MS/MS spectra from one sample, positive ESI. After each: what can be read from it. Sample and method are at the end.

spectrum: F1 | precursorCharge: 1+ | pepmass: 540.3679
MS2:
81.070,12 (C6H9+)
85.065,6 (C5H9O+)
95.086,10 (C7H11+)
107.086,7 (C8H11+)
109.101,9 (C8H13+)
120.081,26 (C8H10N+)
133.102,7 (C10H13+)
135.117,9 (C10H15+)
136.076,63 (C8H10NO+)
142.939,23
145.101,6 (C11H13+)
147.117,6 (C11H15+)
149.133,7 (C11H17+)
159.117,6 (C12H15+)
161.132,10 (C12H17+)
165.055,52 (C9H9O3+)
165.091,7 (C10H13O2+)
166.086,37 (C9H12NO2+)
182.082,100 (C9H12NO3+)
183.085,9
213.164,6 (C16H21+)
227.179,7 (C17H23+)
245.048,14
321.257,8 (C24H33+)
323.274,11 (C24H35+)
339.269,10 (C24H35O+)
341.284,7 (C24H37O+)
504.347,9 (C33H46NO3+ loss of 2 H2O)
$$$$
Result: Tentatively tyrosinolithocholic acid, CC(CCC(=O)NC(Cc1ccc(O)cc1)C(=O)O)C1CCC2C3CCC4CC(O)CCC4(C)C3CCC12C or a related isomer (C33H49NO5, [M+H]+). Likely class: Steroids and steroid derivatives. (p = 0.52). Retention time: 5.2 min.
Chance of each structure for C33H49NO5 [M+H]+: tyrosinolithocholic acid, CC(CCC(=O)NC(Cc1ccc(O)cc1)C(=O)O)C1CCC2C3CCC4CC(O)CCC4(C)C3CCC12C, p=0.32; CC(CCC(=O)NC(Cc1ccc(O)cc1)C(=O)O)C1CCC2C3C(O)CC4CCCCC4(C)C3CCC12C (in silico), p=0.04; not listed, p=0.64

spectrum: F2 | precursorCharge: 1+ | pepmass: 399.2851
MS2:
57.070,8 (C4H9+)
64.978,7
71.086,8 (C5H11+)
81.070,22 (C6H9+)
83.086,6 (C6H11+)
85.028,18 (C4H5O2+)
90.083,5
93.070,25 (C7H9+)
95.086,13 (C7H11+)
97.065,6 (C6H9O+)
107.086,18 (C8H11+)
109.102,6 (C8H13+)
111.044,6 (C6H7O2+)
116.034,13 (C4H6NO3+)
116.883,6
129.055,7 (C6H9O3+)
130.050,9 (C5H8NO3+)
135.117,40 (C10H15+)
145.061,56 (C5H9N2O3+)
153.127,30 (C10H17O+)
203.034,100
215.034,24
231.069,6
296.296,7 (C19H38NO+)
304.710,6
309.922,6
334.986,6
365.285,8
$$$$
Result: Ion formula probably C21H39N2O5+. A better scan would help confirm this. (p = 0.89). Retention time: 5.2 min.

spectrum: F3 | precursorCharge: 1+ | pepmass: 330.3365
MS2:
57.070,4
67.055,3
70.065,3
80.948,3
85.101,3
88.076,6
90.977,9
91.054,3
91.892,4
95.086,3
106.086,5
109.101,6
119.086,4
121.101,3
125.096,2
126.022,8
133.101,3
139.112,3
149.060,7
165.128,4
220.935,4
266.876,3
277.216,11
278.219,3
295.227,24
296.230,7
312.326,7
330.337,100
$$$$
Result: The ion is C20H44NO2+. Retention time: 5.2 min.

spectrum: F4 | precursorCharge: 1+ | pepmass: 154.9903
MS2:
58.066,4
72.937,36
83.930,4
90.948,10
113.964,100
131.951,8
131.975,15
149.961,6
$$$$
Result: Likely inorganic or metal-containing ion. (p = 0.80). Retention time: 5.2 min.

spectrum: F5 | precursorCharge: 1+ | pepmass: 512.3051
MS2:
95.086,4 (C7H11+)
126.022,57 (C2H8NO3S+)
151.075,100 (C9H11O2+)
152.079,8
175.112,10 (C12H15O+)
189.128,9 (C13H17O+)
191.107,12 (C12H15O2+)
374.236,5 (C19H36NO4S+)
$$$$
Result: C27H46NO6S+; most likely C27H45NO6S as [M+H]+. No structure assigned. (p = 0.83). Retention time: 5.2 min.
Chance of each structure for C27H45NO6S [M+H]+: Cc1c(O)cc2c(c1C)OC(C)(CCCC(C)CCCC(C)CCC(=O)NCCS(=O)(=O)O)CC2 (in silico), p=0.17; not listed, p=0.83

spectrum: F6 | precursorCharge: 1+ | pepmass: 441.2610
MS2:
57.034,7 (C3H5O+)
57.070,5 (C4H9+)
69.070,7 (C5H9+)
71.086,5 (C5H11+)
81.070,6 (C6H9+)
83.086,6 (C6H11+)
90.977,28
95.086,7 (C7H11+)
97.101,6 (C7H13+)
98.984,38 (H4O4P+)
109.101,8 (C8H13+)
155.010,100 (C3H8O5P+)
156.014,5
158.964,10
165.091,6 (C10H13O2+)
173.021,10 (C3H10O6P+)
226.952,4
229.047,12 (C6H14O7P+)
$$$$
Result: Tentatively the lipid LPG O-14:1 (C20H41O8P, [M+H]+). (p = 0.61). Retention time: 5.2 min.

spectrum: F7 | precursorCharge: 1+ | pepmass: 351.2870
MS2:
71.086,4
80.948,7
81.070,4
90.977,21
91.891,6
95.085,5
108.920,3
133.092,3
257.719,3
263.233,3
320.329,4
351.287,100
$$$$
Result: Low-mass fragments fit 95.085 C7H11+, 81.070 C6H9+, 71.086 C5H11+. Retention time: 5.3 min.

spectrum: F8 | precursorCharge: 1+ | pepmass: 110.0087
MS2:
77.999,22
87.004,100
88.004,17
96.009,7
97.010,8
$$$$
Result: Reads as magnesium adduct ion (MgC3H4NO2+). (p = 0.94). Retention time: 5.3 min.

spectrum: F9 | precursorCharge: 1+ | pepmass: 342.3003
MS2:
57.070,6 (C4H9+)
62.060,47 (C2H8NO+)
67.055,6 (C5H7+)
69.070,6 (C5H9+)
71.086,5 (C5H11+)
81.070,10 (C6H9+)
86.096,74 (C5H12N+)
87.044,4 (C4H7O2+)
87.100,8
88.076,7 (C4H10NO+)
89.060,12
90.977,8
95.085,14 (C7H11+)
97.101,5 (C7H13+)
109.101,7 (C8H13+)
133.086,8
142.123,43 (C8H16NO+)
159.149,100
160.153,17
240.232,8 (C15H30NO+)
268.227,7 (C16H30NO2+ loss of C4H10O)
268.264,9 (C17H34NO+ loss of C3H6O2)
285.290,8
324.289,27 (C20H38NO2+ loss of H2O)
325.293,11
326.305,9
342.301,10 (C20H40NO3+ precursor)
$$$$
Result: The ion is C20H40NO3+. (p = 0.93). Retention time: 5.3 min.

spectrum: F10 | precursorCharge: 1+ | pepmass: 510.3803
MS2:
55.055,8 (C4H7+)
73.075,6
81.070,9 (C6H9+)
83.086,11 (C6H11+)
85.065,8 (C5H9O+)
90.977,8
91.892,13
93.070,7 (C7H9+)
95.086,10 (C7H11+)
107.085,7 (C8H11+)
109.101,7 (C8H13+)
123.117,10 (C9H15+)
126.022,19
137.059,6 (C8H9O2+)
151.075,46 (C9H11O2+)
158.964,8
165.091,100 (C10H13O2+)
166.094,9
203.143,6 (C14H19O+)
211.206,6 (C14H27O+)
213.151,6
226.952,8
246.900,7
259.862,7
298.982,7
305.247,9 (C20H33O2+)
354.335,6
395.705,7
$$$$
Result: Ion formula probably C29H52NO6+. A better scan would help confirm this. (p = 0.65). Retention time: 5.3 min.

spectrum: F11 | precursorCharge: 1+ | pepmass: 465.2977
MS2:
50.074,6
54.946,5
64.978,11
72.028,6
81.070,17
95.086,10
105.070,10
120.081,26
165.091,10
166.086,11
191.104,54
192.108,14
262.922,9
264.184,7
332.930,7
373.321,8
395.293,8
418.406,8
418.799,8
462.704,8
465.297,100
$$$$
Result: Low-mass fragments fit 120.081 C8H10N+, 105.070 C8H9+, 95.086 C7H11+, 81.070 C6H9+. Retention time: 5.3 min.

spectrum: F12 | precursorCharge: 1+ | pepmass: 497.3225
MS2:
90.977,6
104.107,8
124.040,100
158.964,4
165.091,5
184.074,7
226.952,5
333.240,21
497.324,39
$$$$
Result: Ion formula probably C29H46NaO5+. This ion alone may not settle the call. Some main peaks are unassigned, so the spectrum may be mixed. Retention time: 5.3 min.

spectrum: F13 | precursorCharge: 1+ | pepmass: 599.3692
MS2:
89.060,5
91.893,4
95.086,7 (C7H11+)
107.086,4 (C8H11+)
109.101,4 (C8H13+)
121.101,5 (C9H13+)
126.022,20
146.060,29 (C9H8NO+)
162.055,65 (C9H8NO2+)
163.058,4
163.997,4
190.050,34 (C10H8NO3+)
208.061,100 (C10H10NO4+)
209.064,10
224.822,4
357.279,13 (C24H37O2+)
$$$$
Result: Ion formula probably C34H51N2O7+. (p = 0.64). Retention time: 5.3 min.

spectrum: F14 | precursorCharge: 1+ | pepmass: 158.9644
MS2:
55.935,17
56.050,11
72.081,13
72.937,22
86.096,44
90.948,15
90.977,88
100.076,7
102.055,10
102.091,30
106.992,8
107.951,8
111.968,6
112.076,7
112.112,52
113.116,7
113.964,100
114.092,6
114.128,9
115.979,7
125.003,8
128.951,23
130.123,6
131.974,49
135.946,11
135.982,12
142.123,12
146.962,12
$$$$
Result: Likely inorganic or metal-containing ion. A better scan would help confirm this. (p = 0.78). Retention time: 5.3 min.

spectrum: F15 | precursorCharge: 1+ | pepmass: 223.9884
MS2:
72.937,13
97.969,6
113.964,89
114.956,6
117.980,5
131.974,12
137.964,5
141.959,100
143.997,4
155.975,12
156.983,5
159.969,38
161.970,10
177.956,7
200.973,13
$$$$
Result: Likely inorganic or metal-containing ion. (p = 0.80). Retention time: 5.3 min.

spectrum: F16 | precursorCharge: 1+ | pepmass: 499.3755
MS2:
67.055,4 (C5H7+)
69.070,3 (C5H9+)
81.070,8 (C6H9+)
89.060,3
90.977,15
93.070,6 (C7H9+)
95.086,7 (C7H11+)
99.081,3 (C6H11O+)
107.086,5 (C8H11+)
109.101,6 (C8H13+)
121.101,4 (C9H13+)
133.101,5 (C10H13+)
135.117,3 (C10H15+)
149.096,4 (C10H13O+)
149.133,3 (C11H17+)
158.964,6
205.158,3 (C14H21O+)
223.170,4 (C14H23O2+)
226.952,8
226.970,3
265.200,3
273.252,2
306.998,3
385.307,4 (C24H42NaO2+)
415.318,9 (C25H44NaO3+ loss of C5H8O)
469.364,9 (C29H50NaO3+ loss of CH2O)
470.366,3
499.375,100 (C30H52NaO4+ precursor)
$$$$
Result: Ion formula probably C30H52NaO4+. (p = 0.55). Retention time: 5.4 min.

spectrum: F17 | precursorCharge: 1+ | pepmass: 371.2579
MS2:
81.070,7 (C6H9+)
90.977,6
93.070,5 (C7H9+)
95.085,6 (C7H11+)
97.065,8 (C6H9O+)
101.060,3 (C5H9O2+)
107.086,5 (C8H11+)
119.086,4 (C9H11+)
121.101,7 (C9H13+)
133.101,4 (C10H13+)
135.117,8 (C10H15+)
147.081,3 (C10H11O+)
149.096,5 (C10H13O+)
153.091,4 (C9H13O2+)
157.101,3 (C12H13+)
161.096,11 (C11H13O+)
163.112,5 (C11H15O+)
173.096,4 (C12H13O+)
173.133,4 (C13H17+)
175.112,8 (C12H15O+)
175.148,7 (C13H19+)
199.148,6 (C15H19+)
217.159,9 (C15H21O+)
235.169,41 (C15H23O2+)
236.173,6
335.236,4 (C24H31O+ loss of 2 H2O)
353.248,9 (C24H33O2+ loss of H2O)
371.258,100 (C24H35O3+ precursor)
$$$$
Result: Likely 3-oxochola-4,6-dien-24-oate, CC(CCC(=O)O)C1CCC2C3C=CC4=CC(=O)CCC4(C)C3CCC12C (C24H34O3, [M+H]+). (p = 0.86). Retention time: 5.4 min.
Chance of each structure for C24H34O3 [M+H]+: 3-oxochola-4,6-dien-24-oate, CC(CCC(=O)O)C1CCC2C3C=CC4=CC(=O)CCC4(C)C3CCC12C, p=0.86; C=CCC1CC2=CC(=O)CCC2(C)C2CCC3(C)C(CC(=O)O)CCC3C12, p=0.03; not listed, p=0.11

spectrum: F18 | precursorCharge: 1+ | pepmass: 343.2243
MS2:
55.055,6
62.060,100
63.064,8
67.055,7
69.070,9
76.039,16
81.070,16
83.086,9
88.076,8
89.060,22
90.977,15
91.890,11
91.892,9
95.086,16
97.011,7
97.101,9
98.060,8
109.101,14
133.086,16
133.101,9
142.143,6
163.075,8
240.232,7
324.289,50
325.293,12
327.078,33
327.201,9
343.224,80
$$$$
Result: Ion formula probably C20H32NaO3+. Some main peaks are unassigned, so the spectrum may be mixed. Retention time: 5.4 min.

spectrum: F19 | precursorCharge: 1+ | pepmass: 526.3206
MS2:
69.070,5 (C5H9+)
81.070,7 (C6H9+)
83.086,5 (C6H11+)
91.891,4
95.086,6 (C7H11+)
109.101,6 (C8H13+)
126.022,19 (C2H8NO3S+)
165.091,100 (C10H13O2+)
166.094,12
374.236,10 (C19H36NO4S+)
$$$$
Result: C28H48NO6S+; most likely C28H47NO6S as [M+H]+. No structure assigned. (p = 0.87). Retention time: 5.4 min.
Chance of each structure for C28H47NO6S [M+H]+: Cc1c(C)c2c(c(C)c1O)CCC(C)(CCCC(C)CCCC(C)CCC(=O)NCCS(=O)(=O)O)O2 (in silico), p=0.17; not listed, p=0.83

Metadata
Sample origin: Homo sapiens
Acquired on: Q Exactive
Study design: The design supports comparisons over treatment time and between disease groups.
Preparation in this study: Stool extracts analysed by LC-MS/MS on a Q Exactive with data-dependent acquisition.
Material: feces
Time: week 2
Clinical group: Crohn's disease
Title: Untargeted Metabolomics Samples UCSD
Keywords: untargeted metabolomics, LCMS
Accession: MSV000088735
